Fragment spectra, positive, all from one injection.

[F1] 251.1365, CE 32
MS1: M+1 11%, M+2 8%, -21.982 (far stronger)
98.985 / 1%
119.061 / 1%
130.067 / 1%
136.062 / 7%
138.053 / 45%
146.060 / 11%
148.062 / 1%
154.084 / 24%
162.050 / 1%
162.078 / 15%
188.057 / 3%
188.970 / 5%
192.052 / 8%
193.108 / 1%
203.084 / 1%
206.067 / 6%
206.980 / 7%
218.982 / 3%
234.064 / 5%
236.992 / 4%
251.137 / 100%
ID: Ion C11H20N2NaO3+, likely [M+Na]+ of C11H20N2O3; structure open. Class: Carboxylic acids and derivatives. This scan alone may not settle the call. Observed at 4.5 min.
Candidates for C11H20N2O3 [M+Na]+, with the chance of each: Leucylproline, CC(C)CC(N)C(=O)N1CCCC1C(=O)O, p=0.09; H-Ile-Pro-OH, CCC(C)C(N)C(=O)N1CCCC1C(=O)O, p=0.08; Pro-ile, CCC(C)C(NC(=O)C1CCCN1)C(=O)O, p=0.06; other, p=0.77
Annotated peaks: m/z 251.137 C11H20N2NaO3+ (precursor); m/z 154.084 C6H13NNaO2+ (C5H7NO lost); m/z 146.060 C9H8NO+; m/z 138.053 C5H9NNaO2+

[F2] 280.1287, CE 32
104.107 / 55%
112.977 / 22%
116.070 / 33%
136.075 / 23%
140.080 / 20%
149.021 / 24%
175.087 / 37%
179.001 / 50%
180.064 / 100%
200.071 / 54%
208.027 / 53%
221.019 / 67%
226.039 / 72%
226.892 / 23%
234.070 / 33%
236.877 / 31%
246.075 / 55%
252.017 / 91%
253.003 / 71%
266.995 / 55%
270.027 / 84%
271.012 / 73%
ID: Composition C13H18N3O4+; not identified further. This scan alone may not settle the call. Some main peaks are unassigned, so the spectrum may be mixed. The spectrum may be mixed. Observed at 4.3 min.

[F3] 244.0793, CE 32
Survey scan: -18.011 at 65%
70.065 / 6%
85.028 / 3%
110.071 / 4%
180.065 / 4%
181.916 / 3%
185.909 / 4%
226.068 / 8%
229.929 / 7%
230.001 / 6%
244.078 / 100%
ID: Composition C8H15NNaO6+; not identified further. This scan alone may not settle the call. Observed at 4.3 min.

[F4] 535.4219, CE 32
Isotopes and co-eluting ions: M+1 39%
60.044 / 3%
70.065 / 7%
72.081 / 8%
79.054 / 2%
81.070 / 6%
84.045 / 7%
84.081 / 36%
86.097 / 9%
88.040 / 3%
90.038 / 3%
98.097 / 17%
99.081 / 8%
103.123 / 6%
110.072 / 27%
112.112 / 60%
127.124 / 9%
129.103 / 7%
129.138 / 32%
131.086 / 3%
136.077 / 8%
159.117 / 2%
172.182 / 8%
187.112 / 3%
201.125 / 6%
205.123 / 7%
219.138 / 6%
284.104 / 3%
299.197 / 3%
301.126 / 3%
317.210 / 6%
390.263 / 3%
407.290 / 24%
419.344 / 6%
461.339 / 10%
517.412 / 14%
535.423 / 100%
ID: Tentative composition C30H55N4O4+. Observed at 4.6 min.
Annotated peaks: m/z 535.423 C30H55N4O4+ (precursor); m/z 517.412 C30H53N4O3+ (H2O lost); m/z 461.339 C27H45N2O4+ (C3H10N2 lost); m/z 419.344 C29H43N2+; m/z 407.290 C23H39N2O4+; m/z 299.197 C15H27N2O4+; m/z 219.138 C14H19O2+; m/z 205.123 C13H17O2+; m/z 187.112 C13H15O+; m/z 172.182 C9H22N3+; m/z 136.077 C8H10NO+; m/z 131.086 C10H11+; m/z 129.138 C7H17N2+; m/z 129.103 C6H13N2O+; m/z 127.124 C7H15N2+; m/z 112.112 C7H14N+; m/z 110.072 C5H8N3+; m/z 103.123 C5H15N2+; m/z 99.081 C6H11O+; m/z 98.097 C6H12N+; m/z 88.040 C3H6NO2+; m/z 86.097 C5H12N+; m/z 84.081 C5H10N+; m/z 84.045 C4H6NO+; m/z 81.070 C6H9+; m/z 72.081 C4H10N+; m/z 70.065 C4H8N+; m/z 60.044 C2H6NO+

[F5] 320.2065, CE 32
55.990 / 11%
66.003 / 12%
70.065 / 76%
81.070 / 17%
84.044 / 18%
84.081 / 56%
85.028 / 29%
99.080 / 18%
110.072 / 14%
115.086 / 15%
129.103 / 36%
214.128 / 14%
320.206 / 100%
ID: Tentatively the lipid CAR 8:0;O2 (C15H29NO6, [M+H]+). This scan alone may not settle the call. Observed at 4.4 min.
Annotated peaks: m/z 320.206 C15H30NO6+ (precursor); m/z 99.080 C6H11O+; m/z 85.028 C4H5O2+; m/z 84.081 C5H10N+; m/z 84.044 C4H6NO+; m/z 81.070 C6H9+; m/z 70.065 C4H8N+

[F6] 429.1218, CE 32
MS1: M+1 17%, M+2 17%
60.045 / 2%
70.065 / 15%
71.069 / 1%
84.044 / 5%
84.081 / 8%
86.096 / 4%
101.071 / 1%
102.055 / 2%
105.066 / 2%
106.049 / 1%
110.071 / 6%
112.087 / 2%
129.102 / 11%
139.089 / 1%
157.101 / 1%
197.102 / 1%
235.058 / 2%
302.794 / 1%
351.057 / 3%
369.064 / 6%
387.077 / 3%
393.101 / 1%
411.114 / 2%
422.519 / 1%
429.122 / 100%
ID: Small ions: 157.101 C12H13+, 129.102 C6H13N2O+, 112.087 C5H10N3+, 110.071 C5H8N3+, 105.066 C3H9N2O2+, 102.055 C4H8NO2+, 101.071 C4H9N2O+, 86.096 C5H12N+, 84.081 C5H10N+, 84.044 C4H6NO+, 70.065 C4H8N+, 60.045 C2H6NO+. Formula candidates: C20H21N4O5S+ 0.08. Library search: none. Observed at 4.4 min.

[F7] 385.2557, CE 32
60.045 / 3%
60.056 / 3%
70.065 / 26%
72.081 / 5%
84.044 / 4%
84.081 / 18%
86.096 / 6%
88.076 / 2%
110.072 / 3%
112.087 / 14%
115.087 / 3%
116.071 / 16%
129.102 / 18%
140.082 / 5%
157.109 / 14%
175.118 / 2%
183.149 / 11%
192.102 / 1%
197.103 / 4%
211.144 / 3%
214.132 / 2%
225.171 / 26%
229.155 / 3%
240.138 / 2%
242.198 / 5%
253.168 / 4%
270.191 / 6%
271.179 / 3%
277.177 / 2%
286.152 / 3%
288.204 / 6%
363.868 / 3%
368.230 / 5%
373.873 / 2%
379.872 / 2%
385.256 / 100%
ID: Tentatively Arg-Ile-Pro, CCC(C)C(NC(=O)C(N)CCCN=C(N)N)C(=O)N1CCCC1C(=O)O or a related isomer (C17H32N6O4, [M+H]+). Class: Carboxylic acids and derivatives. The spectrum may be mixed. Observed at 4.4 min.
Annotated peaks: m/z 385.256 C17H33N6O4+ (precursor); m/z 368.230 C17H30N5O4+ (NH3 lost); m/z 288.204 C12H26N5O3+ (C5H7NO lost); m/z 286.152 C11H20N5O4+ (C6H13N lost); m/z 253.168 C14H23NO3+•; m/z 242.198 C11H24N5O+; m/z 229.155 C11H21N2O3+; m/z 225.171 C11H21N4O+; m/z 211.144 C11H19N2O2+; m/z 197.103 C8H13N4O2+; m/z 192.102 C11H14NO2+; m/z 183.149 C10H19N2O+; m/z 157.109 C6H13N4O+; m/z 140.082 C6H10N3O+; m/z 129.102 C6H13N2O+; m/z 116.071 C5H10NO2+; m/z 115.087 C5H11N2O+; m/z 112.087 C5H10N3+; m/z 110.072 C5H8N3+; m/z 88.076 C4H10NO+; m/z 86.096 C5H12N+; m/z 84.081 C5H10N+; m/z 84.044 C4H6NO+; m/z 72.081 C4H10N+; m/z 70.065 C4H8N+; m/z 60.045 C2H6NO+

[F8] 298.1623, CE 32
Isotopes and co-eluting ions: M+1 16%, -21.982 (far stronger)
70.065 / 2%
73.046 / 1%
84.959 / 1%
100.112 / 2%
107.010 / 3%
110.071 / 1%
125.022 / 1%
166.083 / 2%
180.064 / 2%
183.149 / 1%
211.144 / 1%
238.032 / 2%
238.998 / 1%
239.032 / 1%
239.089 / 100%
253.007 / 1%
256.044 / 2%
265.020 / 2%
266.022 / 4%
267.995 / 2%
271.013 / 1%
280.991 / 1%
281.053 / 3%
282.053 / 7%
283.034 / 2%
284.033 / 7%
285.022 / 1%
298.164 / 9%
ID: Tentative composition C13H25NNaO5+. Observed at 4.3 min.
Annotated peaks: m/z 298.164 C13H25NNaO5+ (precursor); m/z 239.089 C10H16NaO5+ (C3H9N lost)

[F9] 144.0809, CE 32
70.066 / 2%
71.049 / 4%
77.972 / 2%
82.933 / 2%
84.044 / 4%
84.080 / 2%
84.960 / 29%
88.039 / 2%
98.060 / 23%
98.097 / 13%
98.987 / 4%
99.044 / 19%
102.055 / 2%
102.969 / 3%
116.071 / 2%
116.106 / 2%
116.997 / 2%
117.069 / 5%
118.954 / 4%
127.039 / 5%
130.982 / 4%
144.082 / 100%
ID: Composition C10H10N+; not identified further. This scan alone may not settle the call. The spectrum may be mixed. Observed at 4.5 min.

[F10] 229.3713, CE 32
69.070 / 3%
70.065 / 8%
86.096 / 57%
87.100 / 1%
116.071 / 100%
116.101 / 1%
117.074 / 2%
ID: No formula scored well. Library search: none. The spectrum may be mixed. Observed at 4.6 min.

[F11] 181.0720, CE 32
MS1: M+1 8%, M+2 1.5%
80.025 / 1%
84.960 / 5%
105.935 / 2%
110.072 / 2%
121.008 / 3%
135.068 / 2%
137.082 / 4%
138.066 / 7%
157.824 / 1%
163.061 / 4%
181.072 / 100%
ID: Tentative composition C7H9N4O2+. This scan alone may not settle the call. Observed at 4.3 min.
Candidates for C7H8N4O2 [M+H]+, with the chance of each: Theophylline, Cn1c(=O)c2[nH]cnc2n(C)c1=O, p=0.07; Paraxanthine, Cn1c(O)nc2ncn(C)c2c1=O, p=0.03; other, p=0.90
Annotated peaks: m/z 181.072 C7H9N4O2+ (precursor); m/z 163.061 C7H7N4O+ (H2O lost); m/z 138.066 C6H8N3O+ (HNCO lost); m/z 137.082 C6H9N4+ (CO2 lost); m/z 110.072 C5H8N3+ (C2HNO2 lost); m/z 80.025 C5H4O+•

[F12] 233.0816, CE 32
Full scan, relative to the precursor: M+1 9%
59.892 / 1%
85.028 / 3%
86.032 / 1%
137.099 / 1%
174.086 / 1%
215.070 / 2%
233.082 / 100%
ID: Tentative composition C8H16NaO6+. What was isolated is the M+2 isotope of that ion. Observed at 4.3 min.

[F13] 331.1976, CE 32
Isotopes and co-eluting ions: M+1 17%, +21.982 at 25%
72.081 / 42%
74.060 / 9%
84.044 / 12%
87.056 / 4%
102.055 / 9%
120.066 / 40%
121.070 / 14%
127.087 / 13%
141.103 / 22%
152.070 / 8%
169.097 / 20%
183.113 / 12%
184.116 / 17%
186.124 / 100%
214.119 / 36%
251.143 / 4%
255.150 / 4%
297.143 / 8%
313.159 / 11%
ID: Tentative composition C14H27N4O5+. Observed at 4.6 min.
Annotated peaks: m/z 214.119 C9H16N3O3+; m/z 186.124 C8H16N3O2+; m/z 183.113 C9H15N2O2+; m/z 169.097 C8H13N2O2+; m/z 141.103 C7H13N2O+; m/z 127.087 C6H11N2O+; m/z 120.066 C4H10NO3+; m/z 102.055 C4H8NO2+; m/z 87.056 C3H7N2O+; m/z 84.044 C4H6NO+; m/z 74.060 C3H8NO+; m/z 72.081 C4H10N+

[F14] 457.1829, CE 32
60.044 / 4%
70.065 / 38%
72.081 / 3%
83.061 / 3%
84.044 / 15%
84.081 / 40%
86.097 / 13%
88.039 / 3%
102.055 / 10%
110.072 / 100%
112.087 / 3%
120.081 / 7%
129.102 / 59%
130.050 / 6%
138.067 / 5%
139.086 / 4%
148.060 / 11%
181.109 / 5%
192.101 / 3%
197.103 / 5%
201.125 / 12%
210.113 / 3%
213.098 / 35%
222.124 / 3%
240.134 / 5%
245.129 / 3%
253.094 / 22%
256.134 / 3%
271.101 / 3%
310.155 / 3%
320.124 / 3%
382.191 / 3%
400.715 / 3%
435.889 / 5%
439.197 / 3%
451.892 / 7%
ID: Tentatively NC(Cc1cnc[nH]1)C(=O)NC(CC(=O)O)C(=O)NC(Cc1c[nH]c2ccccc12)C(=O)O or a related isomer (C21H24N6O6, [M+H]+). This scan alone may not settle the call. Observed at 4.4 min.
Candidates for C21H24N6O6 [M+H]+, with the chance of each: NC(Cc1cnc[nH]1)C(=O)NC(CC(=O)O)C(=O)NC(Cc1c[nH]c2ccccc12)C(=O)O, p=0.56; other, p=0.44
Annotated peaks: m/z 253.094 C10H13N4O4+; m/z 240.134 C11H18N3O3+; m/z 213.098 C8H13N4O3+; m/z 197.103 C8H13N4O2+; m/z 181.109 C8H13N4O+; m/z 148.060 C5H10NO4+; m/z 138.067 C6H8N3O+; m/z 130.050 C5H8NO3+; m/z 129.102 C6H13N2O+; m/z 120.081 C8H10N+; m/z 110.072 C5H8N3+; m/z 102.055 C4H8NO2+; m/z 86.097 C5H12N+; m/z 84.081 C5H10N+; m/z 84.044 C4H6NO+; m/z 70.065 C4H8N+

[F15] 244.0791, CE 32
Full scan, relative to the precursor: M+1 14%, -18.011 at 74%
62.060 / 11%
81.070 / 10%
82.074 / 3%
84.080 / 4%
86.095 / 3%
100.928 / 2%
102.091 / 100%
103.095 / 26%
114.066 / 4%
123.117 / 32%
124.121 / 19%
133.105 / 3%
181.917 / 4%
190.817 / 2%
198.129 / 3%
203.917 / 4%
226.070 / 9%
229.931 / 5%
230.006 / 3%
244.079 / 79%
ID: Ion C8H15NNaO6+, likely [M+Na]+ of C8H15NO6; structure open. Class: Organooxygen compounds. This scan alone may not settle the call. Observed at 4.5 min.
Annotated peaks: m/z 244.079 C8H15NNaO6+ (precursor); m/z 226.070 C8H13NNaO5+ (H2O lost); m/z 102.091 C5H12NO+; m/z 84.080 C5H10N+; m/z 81.070 C6H9+; m/z 62.060 C2H8NO+

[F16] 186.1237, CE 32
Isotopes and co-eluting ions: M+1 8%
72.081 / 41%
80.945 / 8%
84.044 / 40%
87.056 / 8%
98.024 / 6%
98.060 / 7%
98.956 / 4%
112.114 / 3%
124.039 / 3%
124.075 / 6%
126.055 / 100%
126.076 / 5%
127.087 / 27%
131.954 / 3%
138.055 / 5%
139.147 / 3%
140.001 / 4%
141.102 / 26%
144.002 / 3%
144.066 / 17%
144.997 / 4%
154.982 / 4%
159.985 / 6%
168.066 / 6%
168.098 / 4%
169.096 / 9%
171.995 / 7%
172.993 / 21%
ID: Tentative composition C8H16N3O2+. This scan alone may not settle the call. Observed at 4.4 min.
Candidates for C8H17N3O3 [M+H-H2O]+, with the chance of each: 2-amino-N-(2-hydroxy-2-methylpropyl)butanediamide, CC(C)(O)CNC(=O)C(N)CC(N)=O, p=0.10; other, p=0.90
Annotated peaks: m/z 141.102 C7H13N2O+ (CH3NO lost); m/z 127.087 C6H11N2O+ (C2H5NO lost); m/z 126.055 C6H8NO2+ (C2H8N2 lost); m/z 124.075 C7H10NO+ (CH6N2O lost); m/z 98.060 C5H8NO+ (C3H8N2O lost); m/z 98.024 C4H4NO2+ (C4H12N2 lost); m/z 87.056 C3H7N2O+ (C5H9NO lost); m/z 84.044 C4H6NO+; m/z 72.081 C4H10N+

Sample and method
Sample origin: Homo sapiens
MS platform: Thermo Q Exactive HF-X Orbitrap
Sample metadata: clinical group: normal semen quality; material: seminal plasma; birth outcome: Not-live birth; seminal quality: NSQ; chromatography: Reversed phase; Acquity UPLC HSS T3 C18 (100 x 2.1mm, 1.8um)
Data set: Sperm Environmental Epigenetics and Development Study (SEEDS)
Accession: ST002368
